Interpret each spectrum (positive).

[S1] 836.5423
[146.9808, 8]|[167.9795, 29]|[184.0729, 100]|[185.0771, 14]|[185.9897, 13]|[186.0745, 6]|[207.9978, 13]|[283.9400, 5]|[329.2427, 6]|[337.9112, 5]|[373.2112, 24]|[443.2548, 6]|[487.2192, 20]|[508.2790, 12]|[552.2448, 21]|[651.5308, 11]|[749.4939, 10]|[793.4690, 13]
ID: Ion formula probably C46H79NO10P+. tR 81.9 min.
Annotated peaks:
- 552.2448 = C28H41O9P+•
- 443.2548 = C23H40O6P+
- 373.2112 = C19H34O5P+
- 184.0729 = C5H15NO4P+

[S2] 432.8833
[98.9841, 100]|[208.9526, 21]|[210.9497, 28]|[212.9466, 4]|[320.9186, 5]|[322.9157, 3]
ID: Reads as inorganic or metal-containing ion. tR 81.3 min.

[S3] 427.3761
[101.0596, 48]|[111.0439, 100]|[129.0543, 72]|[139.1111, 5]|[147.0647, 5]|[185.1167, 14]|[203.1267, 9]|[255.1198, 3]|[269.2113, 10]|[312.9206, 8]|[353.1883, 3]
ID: Ion C26H51O4+, likely [M+H]+ of C26H50O4; structure open. tR 81.2 min.
Ranked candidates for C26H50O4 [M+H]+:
- bis(8-methylnonyl) hexanedioate, CC(C)CCCCCCCOC(=O)CCCCC(=O)OCCCCCCCC(C)C: 21%
- didecyl hexanedioate, CCCCCCCCCCOC(=O)CCCCC(=O)OCCCCCCCCCC: 8%
- bis(5-methyl-2-propan-2-ylhexyl) hexanedioate, CC(C)CCC(COC(=O)CCCCC(=O)OCC(CCC(C)C)C(C)C)C(C)C: 3%
- something else: 68%
Annotated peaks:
- 269.2113 = C16H29O3+
- 203.1267 = C10H19O4+
- 185.1167 = C10H17O3+
- 147.0647 = C6H11O4+
- 139.1111 = C9H15O+
- 129.0543 = C6H9O3+
- 111.0439 = C6H7O2+
- 101.0596 = C5H9O2+

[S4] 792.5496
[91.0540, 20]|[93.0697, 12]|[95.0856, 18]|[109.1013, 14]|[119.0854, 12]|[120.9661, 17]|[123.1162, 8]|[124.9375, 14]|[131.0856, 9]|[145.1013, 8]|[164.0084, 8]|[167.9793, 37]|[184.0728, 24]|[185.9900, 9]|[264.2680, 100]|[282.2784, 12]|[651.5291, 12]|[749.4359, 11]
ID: Ion formula probably C45H79NO8P+. tR 81.0 min.
Annotated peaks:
- 282.2784 = C18H36NO+
- 264.2680 = C18H34N+
- 184.0728 = C5H15NO4P+
- 145.1013 = C11H13+
- 131.0856 = C10H11+
- 123.1162 = C9H15+
- 119.0854 = C9H11+
- 109.1013 = C8H13+
- 95.0856 = C7H11+
- 93.0697 = C7H9+
- 91.0540 = C7H7+

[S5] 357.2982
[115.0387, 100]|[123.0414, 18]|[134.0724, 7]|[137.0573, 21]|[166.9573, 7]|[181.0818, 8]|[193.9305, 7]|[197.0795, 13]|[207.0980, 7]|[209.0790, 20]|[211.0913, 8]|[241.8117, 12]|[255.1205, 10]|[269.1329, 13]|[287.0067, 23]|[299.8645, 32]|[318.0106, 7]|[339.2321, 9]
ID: Ion C21H41O4+, likely [M+H]+ of C21H40O4; structure open. tR 81.3 min.

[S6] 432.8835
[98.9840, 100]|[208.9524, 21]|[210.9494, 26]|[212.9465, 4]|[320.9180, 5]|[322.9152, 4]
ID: Reads as inorganic or metal-containing ion. tR 80.1 min.

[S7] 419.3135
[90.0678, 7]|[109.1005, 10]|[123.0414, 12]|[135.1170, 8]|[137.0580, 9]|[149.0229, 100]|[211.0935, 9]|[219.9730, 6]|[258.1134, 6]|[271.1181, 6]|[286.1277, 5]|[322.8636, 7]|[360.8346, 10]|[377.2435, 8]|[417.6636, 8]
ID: Ion formula probably C26H43O4+. tR 80.7 min.
Annotated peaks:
- 149.0229 = C8H5O3+
- 135.1170 = C10H15+
- 109.1005 = C8H13+

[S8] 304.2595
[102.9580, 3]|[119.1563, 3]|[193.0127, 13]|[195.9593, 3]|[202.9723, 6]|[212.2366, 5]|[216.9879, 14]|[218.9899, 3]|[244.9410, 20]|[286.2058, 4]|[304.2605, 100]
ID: Composition C18H35NNaO+; not identified further. Another ion of the same compound would help confirm this. tR 79.5 min.

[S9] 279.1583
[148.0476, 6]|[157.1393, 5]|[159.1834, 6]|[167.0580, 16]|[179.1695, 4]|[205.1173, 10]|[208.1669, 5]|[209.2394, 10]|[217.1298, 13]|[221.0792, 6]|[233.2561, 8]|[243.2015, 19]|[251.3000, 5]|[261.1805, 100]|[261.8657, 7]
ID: Composition C16H23O4+; not identified further. A better scan would help confirm this. Some main peaks are unassigned, so the spectrum may be mixed. tR 81.8 min.

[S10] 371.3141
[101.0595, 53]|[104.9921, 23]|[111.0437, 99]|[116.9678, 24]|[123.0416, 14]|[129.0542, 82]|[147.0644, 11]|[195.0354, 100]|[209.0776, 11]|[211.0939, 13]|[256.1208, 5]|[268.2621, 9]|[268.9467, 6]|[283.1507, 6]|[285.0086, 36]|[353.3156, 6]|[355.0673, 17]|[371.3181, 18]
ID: Composition C22H43O4+; not identified further. tR 81.4 min.
Annotated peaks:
- 371.3181 = precursor
- 147.0644 = C6H11O4+
- 129.0542 = C6H9O3+
- 111.0437 = C6H7O2+
- 101.0595 = C5H9O2+

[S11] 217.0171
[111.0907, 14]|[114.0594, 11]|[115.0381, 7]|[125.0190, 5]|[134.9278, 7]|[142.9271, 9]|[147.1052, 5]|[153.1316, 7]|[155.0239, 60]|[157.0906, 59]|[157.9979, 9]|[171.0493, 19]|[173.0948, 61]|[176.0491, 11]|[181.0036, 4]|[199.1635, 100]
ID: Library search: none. No confident formula. By mass alone: 115.0381 C5H7O3+. tR 79.8 min.

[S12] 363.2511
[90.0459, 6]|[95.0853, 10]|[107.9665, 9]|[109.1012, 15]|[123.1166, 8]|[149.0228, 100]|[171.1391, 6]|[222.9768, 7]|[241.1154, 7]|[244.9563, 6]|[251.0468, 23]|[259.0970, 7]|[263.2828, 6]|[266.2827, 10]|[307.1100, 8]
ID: Ion formula probably C22H35O4+. A better scan would help confirm this. tR 81.4 min.
Annotated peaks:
- 149.0228 = C8H5O3+
- 123.1166 = C9H15+
- 109.1012 = C8H13+
- 95.0853 = C7H11+

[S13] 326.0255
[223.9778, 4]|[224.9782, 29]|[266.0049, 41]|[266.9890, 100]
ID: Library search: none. Tentative formulas, best first: C12H12N3O4S2+ (86% of fragment height). Losses from the precursor: C2H4O2 to 266.0049. tR 81.7 min.

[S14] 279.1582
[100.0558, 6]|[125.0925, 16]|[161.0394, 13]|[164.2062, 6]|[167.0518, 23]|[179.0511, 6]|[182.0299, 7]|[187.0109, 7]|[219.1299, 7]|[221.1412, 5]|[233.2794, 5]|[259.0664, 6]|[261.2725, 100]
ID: Composition C16H23O4+; not identified further. A better scan would help confirm this. Some main peaks are unassigned, so the spectrum may be mixed. tR 80.7 min.

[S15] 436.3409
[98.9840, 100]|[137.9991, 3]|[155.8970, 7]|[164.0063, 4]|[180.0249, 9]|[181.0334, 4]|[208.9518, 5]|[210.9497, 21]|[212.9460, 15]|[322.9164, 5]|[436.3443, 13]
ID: Ion formula probably C26H46NO4+. A better scan would help confirm this. Some main peaks are unassigned, so the spectrum may be mixed. tR 81.7 min.

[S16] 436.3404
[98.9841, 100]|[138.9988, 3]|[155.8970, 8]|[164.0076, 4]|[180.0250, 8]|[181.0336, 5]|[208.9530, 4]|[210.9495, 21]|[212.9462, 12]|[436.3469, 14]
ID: Ion formula probably C26H46NO4+. A better scan would help confirm this. Some main peaks are unassigned, so the spectrum may be mixed. tR 80.6 min.

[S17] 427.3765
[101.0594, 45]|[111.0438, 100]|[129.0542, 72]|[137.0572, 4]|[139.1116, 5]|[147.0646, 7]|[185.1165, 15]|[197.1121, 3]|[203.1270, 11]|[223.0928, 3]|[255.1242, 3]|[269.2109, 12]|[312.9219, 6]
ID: Ion C26H51O4+, likely [M+H]+ of C26H50O4; structure open. tR 79.4 min.
Ranked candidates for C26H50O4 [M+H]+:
- bis(8-methylnonyl) hexanedioate, CC(C)CCCCCCCOC(=O)CCCCC(=O)OCCCCCCCC(C)C: 21%
- didecyl hexanedioate, CCCCCCCCCCOC(=O)CCCCC(=O)OCCCCCCCCCC: 8%
- bis(5-methyl-2-propan-2-ylhexyl) hexanedioate, CC(C)CCC(COC(=O)CCCCC(=O)OCC(CCC(C)C)C(C)C)C(C)C: 3%
- something else: 68%
Annotated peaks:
- 269.2109 = C16H29O3+
- 203.1270 = C10H19O4+
- 185.1165 = C10H17O3+
- 147.0646 = C6H11O4+
- 139.1116 = C9H15O+
- 129.0542 = C6H9O3+
- 111.0438 = C6H7O2+
- 101.0594 = C5H9O2+

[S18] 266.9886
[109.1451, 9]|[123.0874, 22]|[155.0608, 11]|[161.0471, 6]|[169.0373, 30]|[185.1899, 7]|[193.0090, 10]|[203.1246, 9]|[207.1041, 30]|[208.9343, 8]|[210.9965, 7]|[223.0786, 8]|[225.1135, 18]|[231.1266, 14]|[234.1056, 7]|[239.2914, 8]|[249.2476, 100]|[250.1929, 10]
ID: Reads as inorganic or metal-containing ion. A better scan would help confirm this. tR 79.9 min.

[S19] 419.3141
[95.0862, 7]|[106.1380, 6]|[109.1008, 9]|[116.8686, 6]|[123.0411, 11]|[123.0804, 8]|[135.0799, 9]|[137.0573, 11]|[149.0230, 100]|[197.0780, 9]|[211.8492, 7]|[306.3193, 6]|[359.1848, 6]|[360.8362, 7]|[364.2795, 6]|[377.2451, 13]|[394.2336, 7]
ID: Ion C26H43O4+, likely [M+H]+ of C26H42O4; structure open. tR 81.9 min.
Annotated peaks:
- 149.0230 = C8H5O3+
- 135.0799 = C9H11O+
- 123.0804 = C8H11O+
- 109.1008 = C8H13+
- 95.0862 = C7H11+

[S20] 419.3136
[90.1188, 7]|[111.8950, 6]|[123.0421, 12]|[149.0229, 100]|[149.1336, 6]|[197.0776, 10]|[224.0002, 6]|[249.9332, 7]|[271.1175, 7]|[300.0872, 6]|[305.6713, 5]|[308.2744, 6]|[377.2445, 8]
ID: [M+H]+ of C26H42O4; a weak lead is Diisononyl phthalate, CC(C)CCCCCCOC(=O)c1ccccc1C(=O)OCCCCCCC(C)C or something close to it. Likely class: Benzene and substituted derivatives. A better scan would help confirm this. tR 79.6 min.
Ranked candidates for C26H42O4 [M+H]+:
- Diisononyl phthalate, CC(C)CCCCCCOC(=O)c1ccccc1C(=O)OCCCCCCC(C)C: 51%
- something else: 49%
Annotated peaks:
- 149.0229 = C8H5O3+

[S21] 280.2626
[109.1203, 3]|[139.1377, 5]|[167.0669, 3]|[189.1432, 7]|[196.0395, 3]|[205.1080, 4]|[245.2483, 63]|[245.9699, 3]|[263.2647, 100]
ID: Composition C18H34NO+; not identified further. A better scan would help confirm this. Some main peaks are unassigned, so the spectrum may be mixed. tR 80.7 min.

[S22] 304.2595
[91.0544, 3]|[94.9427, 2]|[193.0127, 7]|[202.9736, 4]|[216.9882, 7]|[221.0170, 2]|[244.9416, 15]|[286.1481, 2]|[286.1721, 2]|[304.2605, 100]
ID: Composition C18H35NNaO+; not identified further. Another ion of the same compound would help confirm this. tR 81.7 min.

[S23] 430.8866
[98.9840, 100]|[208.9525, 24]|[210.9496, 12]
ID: Reads as inorganic or metal-containing ion. tR 79.9 min.

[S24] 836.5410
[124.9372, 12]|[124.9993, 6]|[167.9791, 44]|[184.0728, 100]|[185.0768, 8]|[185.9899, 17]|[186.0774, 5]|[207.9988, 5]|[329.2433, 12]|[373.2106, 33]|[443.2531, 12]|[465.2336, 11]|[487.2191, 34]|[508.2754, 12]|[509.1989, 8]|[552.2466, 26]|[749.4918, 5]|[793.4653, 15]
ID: Ion formula probably C46H79NO10P+. tR 80.3 min.
Annotated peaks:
- 552.2466 = C28H41O9P+•
- 443.2531 = C23H40O6P+
- 373.2106 = C18H31NO7+•
- 184.0728 = C5H15NO4P+
- 124.9993 = C2H6O4P+

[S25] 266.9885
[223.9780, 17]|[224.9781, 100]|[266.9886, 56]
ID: Reads as inorganic or metal-containing ion. tR 81.0 min.

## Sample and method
Species: Mus musculus
Instrument: LTQ Orbitrap Velos
Study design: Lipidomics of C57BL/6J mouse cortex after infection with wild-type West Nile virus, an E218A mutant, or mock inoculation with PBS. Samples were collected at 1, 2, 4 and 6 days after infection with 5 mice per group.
Run details: extract: MPLEx chloroform/methanol, lipid phase; treatment: wild-type West Nile virus; time: 6 days; strain: C57BL/6J; method: LC-MS/MS lipidomics, positive mode, C18 150 mm; material: brain cortex
Title: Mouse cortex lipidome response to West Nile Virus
